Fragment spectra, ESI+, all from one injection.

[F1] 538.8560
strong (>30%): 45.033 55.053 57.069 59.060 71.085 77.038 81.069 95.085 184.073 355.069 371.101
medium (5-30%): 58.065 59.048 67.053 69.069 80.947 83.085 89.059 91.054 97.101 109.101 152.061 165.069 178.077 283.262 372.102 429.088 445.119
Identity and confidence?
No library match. No formula scored well. Low-mass fragments fit 97.101 C7H13+, 58.065 C3H8N+. Observed at 1123 s.

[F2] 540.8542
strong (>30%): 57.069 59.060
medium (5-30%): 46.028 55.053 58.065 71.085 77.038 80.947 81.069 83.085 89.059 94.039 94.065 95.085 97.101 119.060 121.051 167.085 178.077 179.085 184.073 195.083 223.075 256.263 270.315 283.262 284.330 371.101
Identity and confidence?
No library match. No formula scored well. Low-mass fragments fit 121.051 C5H5N4+, 97.101 C7H13+, 94.065 C6H8N+, 81.069 C6H9+, 71.085 C5H11+. Observed at 1127 s.

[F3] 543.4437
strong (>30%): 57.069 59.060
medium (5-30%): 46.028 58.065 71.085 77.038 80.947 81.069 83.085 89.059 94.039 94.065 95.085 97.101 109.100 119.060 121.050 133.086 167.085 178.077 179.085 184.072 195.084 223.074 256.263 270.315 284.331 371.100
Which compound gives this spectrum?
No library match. No formula scored well. Low-mass fragments fit 97.101 C7H13+. Observed at 1128 s.

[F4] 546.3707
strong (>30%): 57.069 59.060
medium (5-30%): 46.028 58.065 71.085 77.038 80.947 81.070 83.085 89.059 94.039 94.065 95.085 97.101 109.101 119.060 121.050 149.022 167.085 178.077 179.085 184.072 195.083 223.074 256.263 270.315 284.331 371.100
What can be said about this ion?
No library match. No formula scored well. Low-mass fragments fit 94.065 C6H8N+, 81.070 C6H9+. Observed at 1130 s.

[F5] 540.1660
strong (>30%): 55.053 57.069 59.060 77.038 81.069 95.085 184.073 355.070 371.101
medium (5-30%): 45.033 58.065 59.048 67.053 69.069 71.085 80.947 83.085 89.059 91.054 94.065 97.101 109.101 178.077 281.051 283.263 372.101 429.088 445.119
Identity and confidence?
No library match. No formula scored well. Low-mass fragments fit 94.065 C6H8N+. Observed at 1131 s.

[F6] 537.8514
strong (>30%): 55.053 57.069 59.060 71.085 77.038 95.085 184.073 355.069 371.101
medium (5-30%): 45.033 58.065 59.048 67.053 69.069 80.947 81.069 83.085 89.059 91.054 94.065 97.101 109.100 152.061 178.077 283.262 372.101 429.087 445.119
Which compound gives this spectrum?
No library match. No formula scored well. Low-mass fragments fit 94.065 C6H8N+, 91.054 C7H7+. Often a marker: 91.054 (benzyl or tropylium); isomers are possible. Observed at 1132 s.

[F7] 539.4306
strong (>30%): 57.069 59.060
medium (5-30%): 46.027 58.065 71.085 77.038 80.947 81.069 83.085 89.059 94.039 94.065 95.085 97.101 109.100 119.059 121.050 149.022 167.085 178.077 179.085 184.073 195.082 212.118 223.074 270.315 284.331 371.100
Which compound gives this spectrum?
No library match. No formula scored well. Low-mass fragments fit 94.065 C6H8N+, 58.065 C3H8N+. Observed at 1133 s.

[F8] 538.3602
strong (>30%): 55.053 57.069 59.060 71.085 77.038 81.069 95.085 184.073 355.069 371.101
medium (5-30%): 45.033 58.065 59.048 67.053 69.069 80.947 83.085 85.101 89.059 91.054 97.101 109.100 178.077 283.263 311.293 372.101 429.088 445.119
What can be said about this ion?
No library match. No formula scored well. Low-mass fragments fit 97.101 C7H13+. Observed at 1134 s.

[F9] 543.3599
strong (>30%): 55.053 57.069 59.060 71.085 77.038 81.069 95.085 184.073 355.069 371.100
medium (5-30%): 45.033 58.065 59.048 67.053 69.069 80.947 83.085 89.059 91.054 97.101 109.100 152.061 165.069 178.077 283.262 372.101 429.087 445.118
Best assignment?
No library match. No formula scored well. Low-mass fragments fit 58.065 C3H8N+. Observed at 1135 s.

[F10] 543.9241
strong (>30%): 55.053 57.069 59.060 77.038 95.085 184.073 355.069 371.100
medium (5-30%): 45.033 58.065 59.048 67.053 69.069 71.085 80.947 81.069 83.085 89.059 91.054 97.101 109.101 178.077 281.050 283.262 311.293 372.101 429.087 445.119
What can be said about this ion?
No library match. No formula scored well. Low-mass fragments fit 97.101 C7H13+. Observed at 1140 s.

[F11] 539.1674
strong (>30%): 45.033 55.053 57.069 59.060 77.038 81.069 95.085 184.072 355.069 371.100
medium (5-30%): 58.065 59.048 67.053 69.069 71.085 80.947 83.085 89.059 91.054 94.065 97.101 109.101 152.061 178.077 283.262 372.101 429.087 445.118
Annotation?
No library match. No formula scored well. Low-mass fragments fit 97.101 C7H13+, 94.065 C6H8N+. Observed at 1141 s.

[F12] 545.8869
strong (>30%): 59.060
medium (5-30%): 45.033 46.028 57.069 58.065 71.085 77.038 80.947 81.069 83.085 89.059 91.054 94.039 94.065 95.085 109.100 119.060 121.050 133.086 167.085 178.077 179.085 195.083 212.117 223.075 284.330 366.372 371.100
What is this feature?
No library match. No formula scored well. Observed at 1143 s.

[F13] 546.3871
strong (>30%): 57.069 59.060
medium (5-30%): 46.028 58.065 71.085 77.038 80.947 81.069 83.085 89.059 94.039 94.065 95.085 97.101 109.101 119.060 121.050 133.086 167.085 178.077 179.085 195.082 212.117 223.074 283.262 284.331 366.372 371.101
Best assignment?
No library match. No formula scored well. Low-mass fragments fit 97.101 C7H13+, 94.065 C6H8N+, 83.085 C6H11+, 58.065 C3H8N+. Observed at 1148 s.

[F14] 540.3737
strong (>30%): 57.069 [C4H9+] 59.060
medium (5-30%): 45.033 [C2H5O+] 46.027 58.065 71.085 [C5H11+] 77.038 [C6H5+] 80.947 81.069 [C6H9+] 83.085 [C6H11+] 89.059 [C4H9O2+] 94.039 94.065 95.085 [C7H11+] 97.101 [C7H13+] 119.060 121.050 [C4H9O4+] 133.085 167.085 178.077 [C14H10+•] 179.085 [C14H11+] 184.072 195.083 212.117 223.074 283.262 284.331 [C19H42N+] 371.100
What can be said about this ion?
Ion formula probably C26H54NO10+. This spectrum alone may not be enough to confirm it. Confidence 0.66. Observed at 1149 s.

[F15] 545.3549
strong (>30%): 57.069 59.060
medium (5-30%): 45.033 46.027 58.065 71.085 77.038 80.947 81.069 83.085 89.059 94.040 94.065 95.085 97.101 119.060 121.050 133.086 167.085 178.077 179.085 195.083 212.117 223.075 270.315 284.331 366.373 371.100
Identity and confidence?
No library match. No formula scored well. Low-mass fragments fit 97.101 C7H13+, 94.065 C6H8N+. Observed at 1158 s.

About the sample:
Organism listed for the study: Water
Material: river water passive sampler extract
Method: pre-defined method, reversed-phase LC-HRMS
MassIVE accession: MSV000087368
